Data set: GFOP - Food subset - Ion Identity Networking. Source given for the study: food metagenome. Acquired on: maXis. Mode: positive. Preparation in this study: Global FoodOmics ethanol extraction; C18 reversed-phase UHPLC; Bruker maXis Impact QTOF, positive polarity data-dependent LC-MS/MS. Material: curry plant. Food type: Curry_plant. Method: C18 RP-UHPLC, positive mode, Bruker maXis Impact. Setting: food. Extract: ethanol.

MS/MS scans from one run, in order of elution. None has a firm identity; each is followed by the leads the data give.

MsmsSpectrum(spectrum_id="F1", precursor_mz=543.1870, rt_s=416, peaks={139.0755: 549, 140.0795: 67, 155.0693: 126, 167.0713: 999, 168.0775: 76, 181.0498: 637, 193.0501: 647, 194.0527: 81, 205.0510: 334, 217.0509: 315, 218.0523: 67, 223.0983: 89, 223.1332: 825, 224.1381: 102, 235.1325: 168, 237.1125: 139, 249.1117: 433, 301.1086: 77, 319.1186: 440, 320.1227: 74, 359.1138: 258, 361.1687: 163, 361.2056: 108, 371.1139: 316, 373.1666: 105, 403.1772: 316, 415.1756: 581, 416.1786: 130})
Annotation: Peaks explained: 415.1756 C23H27O7+, 223.1332 C13H19O3+, 193.0501 C10H9O4+, 181.0498 C9H9O4+. Ion C28H31O11+, likely [M+H]+ of C28H30O11; structure open. (p = 0.75)

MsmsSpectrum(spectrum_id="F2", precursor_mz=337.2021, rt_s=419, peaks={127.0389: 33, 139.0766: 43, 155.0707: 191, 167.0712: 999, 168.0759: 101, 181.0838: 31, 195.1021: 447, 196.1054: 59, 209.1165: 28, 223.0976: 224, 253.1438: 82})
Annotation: Assigned ions: 253.1438 C14H21O4+, 223.0976 C12H15O4+, 195.1021 C11H15O3+, 139.0766 C8H11O2+. Ion C19H29O5+, likely [M+H]+ of C19H28O5; structure open. (p = 0.71)

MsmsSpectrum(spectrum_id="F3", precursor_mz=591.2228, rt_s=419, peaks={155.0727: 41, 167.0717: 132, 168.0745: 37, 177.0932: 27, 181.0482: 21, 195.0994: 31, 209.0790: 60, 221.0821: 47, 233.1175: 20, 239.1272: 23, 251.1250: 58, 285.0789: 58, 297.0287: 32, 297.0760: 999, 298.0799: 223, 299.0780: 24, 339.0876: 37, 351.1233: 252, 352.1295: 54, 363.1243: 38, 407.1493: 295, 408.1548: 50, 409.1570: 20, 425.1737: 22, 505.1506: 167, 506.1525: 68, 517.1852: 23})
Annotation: Ion C31H36NaO10+, likely [M+Na]+ of C31H36O10; structure open. Another ion of the same compound would help confirm this. (p = 0.86)
